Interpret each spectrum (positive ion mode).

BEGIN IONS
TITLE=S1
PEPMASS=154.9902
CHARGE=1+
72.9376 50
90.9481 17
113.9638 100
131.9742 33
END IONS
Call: Likely inorganic or metal-containing ion. Eluted at 3.4 min.

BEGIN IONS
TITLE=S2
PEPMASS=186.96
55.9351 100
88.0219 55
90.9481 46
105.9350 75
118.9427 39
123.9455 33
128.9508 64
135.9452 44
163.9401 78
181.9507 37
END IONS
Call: Likely inorganic or metal-containing ion. Eluted at 3.4 min.

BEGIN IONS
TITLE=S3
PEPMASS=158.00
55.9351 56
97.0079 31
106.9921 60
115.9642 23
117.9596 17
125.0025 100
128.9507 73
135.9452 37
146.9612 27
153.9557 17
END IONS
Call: Likely inorganic or metal-containing ion. Eluted at 3.4 min.

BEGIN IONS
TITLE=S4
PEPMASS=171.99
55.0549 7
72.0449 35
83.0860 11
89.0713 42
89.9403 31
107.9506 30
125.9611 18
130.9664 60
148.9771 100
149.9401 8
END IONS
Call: Likely inorganic or metal-containing ion. Eluted at 3.4 min.

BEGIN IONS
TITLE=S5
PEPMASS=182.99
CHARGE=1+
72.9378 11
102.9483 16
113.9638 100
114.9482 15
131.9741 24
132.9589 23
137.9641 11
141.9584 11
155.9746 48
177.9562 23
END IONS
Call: Likely inorganic or metal-containing ion. Eluted at 3.4 min.

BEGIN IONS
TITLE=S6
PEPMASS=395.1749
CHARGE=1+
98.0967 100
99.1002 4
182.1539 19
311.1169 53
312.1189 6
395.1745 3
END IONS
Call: Fragments with one fitting formula: 98.0967 C6H12N+. No formula scored well. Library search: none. Eluted at 3.4 min.

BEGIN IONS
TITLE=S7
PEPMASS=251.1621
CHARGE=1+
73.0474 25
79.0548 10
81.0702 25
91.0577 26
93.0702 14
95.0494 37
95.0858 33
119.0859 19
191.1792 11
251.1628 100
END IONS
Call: Fragments with one fitting formula: 95.0858 C7H11+, 81.0702 C6H9+. No formula scored well. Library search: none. Eluted at 3.4 min.

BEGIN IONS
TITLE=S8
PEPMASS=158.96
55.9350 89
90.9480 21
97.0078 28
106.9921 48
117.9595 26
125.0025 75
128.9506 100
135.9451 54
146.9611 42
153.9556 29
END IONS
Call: Likely inorganic or metal-containing ion. Eluted at 3.4 min.

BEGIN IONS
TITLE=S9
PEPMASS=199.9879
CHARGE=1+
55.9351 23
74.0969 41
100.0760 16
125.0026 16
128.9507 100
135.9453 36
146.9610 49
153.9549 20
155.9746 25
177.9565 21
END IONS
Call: Reads as iron adduct ion (FeC5H8N2O3+). Eluted at 3.4 min.

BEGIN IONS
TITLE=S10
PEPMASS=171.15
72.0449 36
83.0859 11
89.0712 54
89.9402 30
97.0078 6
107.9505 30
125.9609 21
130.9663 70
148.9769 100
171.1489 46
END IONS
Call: Fragments with one fitting formula: 89.0712 C3H9N2O+, 83.0859 C6H11+, 72.0449 C3H6NO+. No formula scored well. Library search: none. Eluted at 3.4 min.

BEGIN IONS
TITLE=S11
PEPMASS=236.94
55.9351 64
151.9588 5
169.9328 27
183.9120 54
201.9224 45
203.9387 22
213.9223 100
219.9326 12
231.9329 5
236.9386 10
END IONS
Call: Likely inorganic or metal-containing ion. Eluted at 3.5 min.

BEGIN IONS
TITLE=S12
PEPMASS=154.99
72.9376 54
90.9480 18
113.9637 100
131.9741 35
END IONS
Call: Likely inorganic or metal-containing ion. Eluted at 3.5 min.

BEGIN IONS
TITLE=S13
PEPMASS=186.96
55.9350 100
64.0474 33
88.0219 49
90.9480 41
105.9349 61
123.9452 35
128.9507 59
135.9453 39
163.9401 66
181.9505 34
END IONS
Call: Likely inorganic or metal-containing ion. Eluted at 3.5 min.

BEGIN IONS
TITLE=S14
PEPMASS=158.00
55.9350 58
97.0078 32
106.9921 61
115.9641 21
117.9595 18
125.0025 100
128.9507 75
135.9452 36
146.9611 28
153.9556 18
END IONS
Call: Likely inorganic or metal-containing ion. Eluted at 3.5 min.

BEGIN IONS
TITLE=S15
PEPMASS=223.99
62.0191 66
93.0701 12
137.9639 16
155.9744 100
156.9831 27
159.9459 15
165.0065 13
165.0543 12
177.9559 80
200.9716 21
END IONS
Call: Likely inorganic or metal-containing ion. Eluted at 3.5 min.

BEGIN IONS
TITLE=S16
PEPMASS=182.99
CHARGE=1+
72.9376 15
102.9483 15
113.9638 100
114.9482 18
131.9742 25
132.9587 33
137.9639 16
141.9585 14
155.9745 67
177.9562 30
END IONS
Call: Likely inorganic or metal-containing ion. Eluted at 3.5 min.

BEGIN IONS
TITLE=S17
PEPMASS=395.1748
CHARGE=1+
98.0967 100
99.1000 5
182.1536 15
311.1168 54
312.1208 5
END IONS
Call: Fragments with one fitting formula: 98.0967 C6H12N+. No formula scored well. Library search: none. Eluted at 3.5 min.

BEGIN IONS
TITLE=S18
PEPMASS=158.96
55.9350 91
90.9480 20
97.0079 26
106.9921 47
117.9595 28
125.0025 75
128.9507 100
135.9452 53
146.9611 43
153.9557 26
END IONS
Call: Likely inorganic or metal-containing ion. Eluted at 3.5 min.

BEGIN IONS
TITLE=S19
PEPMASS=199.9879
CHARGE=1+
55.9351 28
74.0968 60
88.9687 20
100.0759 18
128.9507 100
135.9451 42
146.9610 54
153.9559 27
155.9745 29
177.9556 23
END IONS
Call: Reads as iron adduct ion (FeC5H8N2O3+). Eluted at 3.5 min.

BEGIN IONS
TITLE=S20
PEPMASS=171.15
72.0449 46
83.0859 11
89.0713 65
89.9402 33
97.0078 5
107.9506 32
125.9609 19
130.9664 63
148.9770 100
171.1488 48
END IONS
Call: Fragments with one fitting formula: 89.0713 C3H9N2O+, 83.0859 C6H11+, 72.0449 C3H6NO+. No formula scored well. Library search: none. Eluted at 3.5 min.

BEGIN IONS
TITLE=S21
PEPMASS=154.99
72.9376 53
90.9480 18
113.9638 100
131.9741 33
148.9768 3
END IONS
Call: Likely inorganic or metal-containing ion. Eluted at 3.5 min.

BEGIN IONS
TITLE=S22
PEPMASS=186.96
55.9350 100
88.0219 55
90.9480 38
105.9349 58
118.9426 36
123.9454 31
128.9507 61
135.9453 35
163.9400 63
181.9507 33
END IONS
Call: Likely inorganic or metal-containing ion. Eluted at 3.5 min.

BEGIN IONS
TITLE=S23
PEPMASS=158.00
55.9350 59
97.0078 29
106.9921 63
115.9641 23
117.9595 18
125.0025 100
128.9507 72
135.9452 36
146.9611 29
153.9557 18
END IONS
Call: Likely inorganic or metal-containing ion. Eluted at 3.5 min.

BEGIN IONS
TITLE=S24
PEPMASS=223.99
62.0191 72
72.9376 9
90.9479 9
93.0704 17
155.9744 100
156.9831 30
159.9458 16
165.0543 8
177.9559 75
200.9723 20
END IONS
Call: Likely inorganic or metal-containing ion. Eluted at 3.5 min.

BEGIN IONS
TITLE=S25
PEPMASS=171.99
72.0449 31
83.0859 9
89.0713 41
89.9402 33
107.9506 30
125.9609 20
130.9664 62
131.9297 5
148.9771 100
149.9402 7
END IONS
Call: Likely inorganic or metal-containing ion. Eluted at 3.5 min.

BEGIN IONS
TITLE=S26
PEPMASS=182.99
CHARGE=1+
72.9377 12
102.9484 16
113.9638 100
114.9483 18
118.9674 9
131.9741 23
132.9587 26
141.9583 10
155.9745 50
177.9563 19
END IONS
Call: Likely inorganic or metal-containing ion. Eluted at 3.5 min.

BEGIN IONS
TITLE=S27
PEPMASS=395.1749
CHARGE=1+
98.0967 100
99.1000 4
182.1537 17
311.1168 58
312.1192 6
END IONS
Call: Fragments with one fitting formula: 98.0967 C6H12N+. No formula scored well. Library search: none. Eluted at 3.5 min.

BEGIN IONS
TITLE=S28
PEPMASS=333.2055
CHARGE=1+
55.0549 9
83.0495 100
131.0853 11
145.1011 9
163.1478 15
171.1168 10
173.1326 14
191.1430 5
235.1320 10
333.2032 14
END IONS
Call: Fragments with one fitting formula: 173.1326 C13H17+, 171.1168 C13H15+, 145.1011 C11H13+, 131.0853 C10H11+, 83.0495 C5H7O+, 55.0549 C4H7+. No formula scored well. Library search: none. Eluted at 3.5 min.

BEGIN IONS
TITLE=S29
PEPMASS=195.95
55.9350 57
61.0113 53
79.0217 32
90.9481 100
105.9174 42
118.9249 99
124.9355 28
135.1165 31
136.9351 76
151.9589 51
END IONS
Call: Reads as iron adduct ion (FeC4H4N4S+). A better scan would help confirm this. Eluted at 3.6 min.

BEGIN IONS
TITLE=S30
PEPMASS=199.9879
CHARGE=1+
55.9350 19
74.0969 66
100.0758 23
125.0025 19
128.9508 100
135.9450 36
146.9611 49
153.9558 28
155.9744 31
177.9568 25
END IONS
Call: Reads as iron adduct ion (FeC5H8N2O3+). Eluted at 3.6 min.

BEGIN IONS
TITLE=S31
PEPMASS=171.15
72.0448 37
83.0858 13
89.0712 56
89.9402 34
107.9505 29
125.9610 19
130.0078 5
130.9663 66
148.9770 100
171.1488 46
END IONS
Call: Fragments with one fitting formula: 89.0712 C3H9N2O+, 83.0858 C6H11+, 72.0448 C3H6NO+. No formula scored well. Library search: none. Eluted at 3.6 min.

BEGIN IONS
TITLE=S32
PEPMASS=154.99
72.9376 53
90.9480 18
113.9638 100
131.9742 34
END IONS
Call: Likely inorganic or metal-containing ion. Eluted at 3.6 min.

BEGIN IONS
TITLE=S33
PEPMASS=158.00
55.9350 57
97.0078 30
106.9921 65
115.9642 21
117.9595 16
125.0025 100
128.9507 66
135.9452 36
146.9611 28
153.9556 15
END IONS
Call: Likely inorganic or metal-containing ion. Eluted at 3.6 min.

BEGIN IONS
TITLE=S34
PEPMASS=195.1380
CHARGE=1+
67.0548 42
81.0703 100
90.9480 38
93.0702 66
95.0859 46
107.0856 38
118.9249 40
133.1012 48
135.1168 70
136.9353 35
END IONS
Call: Fragments with one fitting formula: 107.0856 C8H11+, 95.0859 C7H11+, 93.0702 C7H9+, 81.0703 C6H9+, 67.0548 C5H7+. No formula scored well. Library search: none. Eluted at 3.6 min.

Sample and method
Sample origin: Euphorbiaceae
Instrument: Q-Exactive Plus
Preparation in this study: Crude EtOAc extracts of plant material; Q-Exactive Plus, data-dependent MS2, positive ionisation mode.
Method: Q-Exactive Plus, ddMS2, positive mode
Setting: New Caledonia
Material: plant crude extract
Extract: ethyl acetate
Project: New Caledonian Euphorbiaceae part1
Keywords: euphorbiaceae, new-caledonia
